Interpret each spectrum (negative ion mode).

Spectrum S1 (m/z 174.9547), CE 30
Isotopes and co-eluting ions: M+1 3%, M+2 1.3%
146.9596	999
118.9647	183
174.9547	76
Likely calcium adduct ion: CaC3H3O6-. A better scan would help confirm this. (p = 0.87). Eluted at 630 s.

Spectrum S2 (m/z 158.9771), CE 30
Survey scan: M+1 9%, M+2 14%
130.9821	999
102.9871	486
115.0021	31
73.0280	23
Likely magnesium adduct ion: MgC3H3O6-. A better scan would help confirm this. (p = 0.84). Eluted at 631 s.

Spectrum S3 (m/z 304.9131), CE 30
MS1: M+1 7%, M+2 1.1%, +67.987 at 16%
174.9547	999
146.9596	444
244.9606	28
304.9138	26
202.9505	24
Likely inorganic or metal-containing ion. A better scan would help confirm this. (p = 0.78). Eluted at 632 s.

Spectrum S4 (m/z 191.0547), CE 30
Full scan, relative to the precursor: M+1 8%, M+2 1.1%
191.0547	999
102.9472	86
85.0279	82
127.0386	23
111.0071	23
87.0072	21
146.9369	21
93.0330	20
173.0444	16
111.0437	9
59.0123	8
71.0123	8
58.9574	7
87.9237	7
Ion formula C7H11O6-; adduct and structure open. Class: Organooxygen compounds. (p = 1.00). Eluted at 633 s.
Assigned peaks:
  m/z 59.0123 C2H3O2-
  m/z 71.0123 C3H3O2-
  m/z 85.0279 C4H5O2-
  m/z 87.0072 C3H3O3-
  m/z 93.0330 C6H5O- (CH6O5 lost)
  m/z 111.0071 C5H3O3- (C2H8O3 lost)
  m/z 111.0437 C6H7O2- (CH4O4 lost)
  m/z 127.0386 C6H7O3- (CH2O2 + H2O lost)
  m/z 173.0444 C7H9O5- (H2O lost)
  m/z 191.0547 C7H11O6- (precursor)

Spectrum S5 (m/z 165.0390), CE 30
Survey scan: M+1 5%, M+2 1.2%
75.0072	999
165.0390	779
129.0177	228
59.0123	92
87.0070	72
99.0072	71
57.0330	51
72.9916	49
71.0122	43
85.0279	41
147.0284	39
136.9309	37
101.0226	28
[M-H]- of C5H10O6, probably Xylonic acid, O=C(O)C(O)C(O)C(O)CO. Class: Organooxygen compounds. (p = 0.78). Eluted at 633 s.
Possible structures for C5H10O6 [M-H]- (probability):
  Xylonic acid, O=C(O)C(O)C(O)C(O)CO 0.78
  none of these 0.22
Assigned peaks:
  m/z 57.0330 C3H5O-
  m/z 59.0123 C2H3O2- acetate or sugar cross-ring ion
  m/z 71.0122 C3H3O2- (C2H6O4 lost)
  m/z 72.9916 C2HO3- (C3H8O3 lost)
  m/z 75.0072 C2H3O3- (C3H6O3 lost)
  m/z 85.0279 C4H5O2- (CH4O4 lost)
  m/z 87.0070 C3H3O3- (C2H6O3 lost)
  m/z 99.0072 C4H3O3- (CH6O3 lost)
  m/z 129.0177 C5H5O4- (2 H2O lost)
  m/z 165.0390 C5H9O6- (precursor)

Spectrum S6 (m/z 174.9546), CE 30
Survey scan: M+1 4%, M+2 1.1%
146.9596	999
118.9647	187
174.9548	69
Likely calcium adduct ion: CaC3H3O6-. A better scan would help confirm this. (p = 0.87). Eluted at 634 s.

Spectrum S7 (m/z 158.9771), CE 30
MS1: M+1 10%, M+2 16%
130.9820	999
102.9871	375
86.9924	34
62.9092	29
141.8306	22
Likely magnesium adduct ion: MgC3H3O6-. (p = 0.86). Eluted at 634 s.

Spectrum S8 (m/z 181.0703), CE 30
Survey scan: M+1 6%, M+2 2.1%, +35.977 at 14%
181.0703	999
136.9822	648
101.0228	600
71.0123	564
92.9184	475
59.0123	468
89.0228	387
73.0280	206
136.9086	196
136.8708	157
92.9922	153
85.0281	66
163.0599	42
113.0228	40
[M-H]- of C6H14O6; a weak lead is Mannitol, OCC(O)C(O)C(O)C(O)CO or something close to it. Class: Organooxygen compounds. (p = 0.57). Eluted at 634 s.
Possible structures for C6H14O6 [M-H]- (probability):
  Mannitol, OCC(O)C(O)C(O)C(O)CO 0.57
  none of these 0.43
Assigned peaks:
  m/z 59.0123 C2H3O2-
  m/z 71.0123 C3H3O2-
  m/z 73.0280 C3H5O2-
  m/z 85.0281 C4H5O2- (C2H8O4 lost)
  m/z 89.0228 C3H5O3- (C3H8O3 lost)
  m/z 101.0228 C4H5O3- (C2H8O3 lost)
  m/z 113.0228 C5H5O3- (CH8O3 lost)
  m/z 163.0599 C6H11O5- (H2O lost)
  m/z 181.0703 C6H13O6- (precursor)

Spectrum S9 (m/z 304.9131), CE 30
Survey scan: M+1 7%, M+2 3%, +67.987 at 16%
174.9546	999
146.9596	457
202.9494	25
Likely inorganic or metal-containing ion. (p = 0.80). Eluted at 635 s.

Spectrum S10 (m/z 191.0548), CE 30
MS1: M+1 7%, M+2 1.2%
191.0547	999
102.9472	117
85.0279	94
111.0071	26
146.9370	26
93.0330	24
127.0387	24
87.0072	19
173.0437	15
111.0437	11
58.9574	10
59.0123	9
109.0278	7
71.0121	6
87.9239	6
Ion formula C7H11O6-; adduct and structure open. Class: Organooxygen compounds. (p = 1.00). Eluted at 636 s.
Assigned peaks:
  m/z 59.0123 C2H3O2-
  m/z 71.0121 C3H3O2-
  m/z 85.0279 C4H5O2-
  m/z 87.0072 C3H3O3-
  m/z 93.0330 C6H5O- (CH6O5 lost)
  m/z 109.0278 C6H5O2- (CH6O4 lost)
  m/z 111.0071 C5H3O3- (C2H8O3 lost)
  m/z 111.0437 C6H7O2- (CH4O4 lost)
  m/z 127.0387 C6H7O3- (CH2O2 + H2O lost)
  m/z 173.0437 C7H9O5- (H2O lost)
  m/z 191.0547 C7H11O6- (precursor)

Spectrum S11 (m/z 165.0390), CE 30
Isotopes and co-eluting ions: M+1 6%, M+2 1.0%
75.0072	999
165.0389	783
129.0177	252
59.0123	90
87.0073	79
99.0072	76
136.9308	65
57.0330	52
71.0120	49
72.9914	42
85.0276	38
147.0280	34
[M-H]- of C5H10O6, probably Xylonic acid, O=C(O)C(O)C(O)C(O)CO. Class: Organooxygen compounds. (p = 0.78). Eluted at 637 s.
Possible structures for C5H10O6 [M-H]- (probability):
  Xylonic acid, O=C(O)C(O)C(O)C(O)CO 0.78
  none of these 0.22
Assigned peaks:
  m/z 57.0330 C3H5O-
  m/z 59.0123 C2H3O2- acetate or sugar cross-ring ion
  m/z 71.0120 C3H3O2- (C2H6O4 lost)
  m/z 72.9914 C2HO3- (C3H8O3 lost)
  m/z 75.0072 C2H3O3- (C3H6O3 lost)
  m/z 87.0073 C3H3O3- (C2H6O3 lost)
  m/z 99.0072 C4H3O3- (CH6O3 lost)
  m/z 129.0177 C5H5O4- (2 H2O lost)
  m/z 165.0389 C5H9O6- (precursor)

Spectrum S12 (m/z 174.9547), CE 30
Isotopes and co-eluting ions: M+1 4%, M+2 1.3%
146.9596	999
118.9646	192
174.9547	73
Likely calcium adduct ion: CaC3H3O6-. (p = 0.89). Eluted at 637 s.

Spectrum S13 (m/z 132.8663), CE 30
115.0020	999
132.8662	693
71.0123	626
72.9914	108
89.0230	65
Unassigned. The spectrum may be mixed. Eluted at 637 s.

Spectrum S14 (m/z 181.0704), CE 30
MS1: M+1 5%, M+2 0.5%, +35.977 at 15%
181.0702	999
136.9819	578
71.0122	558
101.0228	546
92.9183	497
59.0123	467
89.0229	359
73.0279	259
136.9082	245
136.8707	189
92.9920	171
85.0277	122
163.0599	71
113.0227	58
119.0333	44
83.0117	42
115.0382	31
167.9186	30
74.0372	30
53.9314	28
[M-H]- of C6H14O6; a weak lead is Mannitol, OCC(O)C(O)C(O)C(O)CO or something close to it. Class: Organooxygen compounds. (p = 0.56). Eluted at 637 s.
Possible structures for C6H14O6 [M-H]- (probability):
  Mannitol, OCC(O)C(O)C(O)C(O)CO 0.56
  none of these 0.44
Assigned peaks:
  m/z 59.0123 C2H3O2-
  m/z 71.0122 C3H3O2-
  m/z 73.0279 C3H5O2-
  m/z 83.0117 C4H3O2- (C2H10O4 lost)
  m/z 85.0277 C4H5O2- (C2H8O4 lost)
  m/z 89.0229 C3H5O3- (C3H8O3 lost)
  m/z 101.0228 C4H5O3- (C2H8O3 lost)
  m/z 113.0227 C5H5O3- (CH8O3 lost)
  m/z 115.0382 C5H7O3- (CH6O3 lost)
  m/z 119.0333 C4H7O4- (C2H6O2 lost)
  m/z 163.0599 C6H11O5- (H2O lost)
  m/z 181.0702 C6H13O6- (precursor)

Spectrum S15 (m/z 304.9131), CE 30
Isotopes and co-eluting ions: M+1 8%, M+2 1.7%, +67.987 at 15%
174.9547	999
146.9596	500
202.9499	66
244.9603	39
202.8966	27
Likely inorganic or metal-containing ion. (p = 0.80). Eluted at 638 s.

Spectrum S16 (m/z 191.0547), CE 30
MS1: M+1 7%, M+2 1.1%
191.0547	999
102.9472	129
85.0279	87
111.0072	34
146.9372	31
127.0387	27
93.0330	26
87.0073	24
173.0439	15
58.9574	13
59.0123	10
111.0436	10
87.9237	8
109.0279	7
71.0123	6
Ion formula C7H11O6-; adduct and structure open. Class: Organooxygen compounds. (p = 1.00). Eluted at 639 s.
Assigned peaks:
  m/z 59.0123 C2H3O2-
  m/z 71.0123 C3H3O2-
  m/z 85.0279 C4H5O2-
  m/z 87.0073 C3H3O3-
  m/z 93.0330 C6H5O- (CH6O5 lost)
  m/z 109.0279 C6H5O2- (CH6O4 lost)
  m/z 111.0072 C5H3O3- (C2H8O3 lost)
  m/z 111.0436 C6H7O2- (CH4O4 lost)
  m/z 127.0387 C6H7O3- (CH2O2 + H2O lost)
  m/z 173.0439 C7H9O5- (H2O lost)
  m/z 191.0547 C7H11O6- (precursor)

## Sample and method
Organism: Homo sapiens
MS platform: Thermo Q Exactive Plus Orbitrap
Method: HILIC, negative mode
Material: jejunum lumen supernatant
Time: time point 5
Run details: factor: Time point 5
Study: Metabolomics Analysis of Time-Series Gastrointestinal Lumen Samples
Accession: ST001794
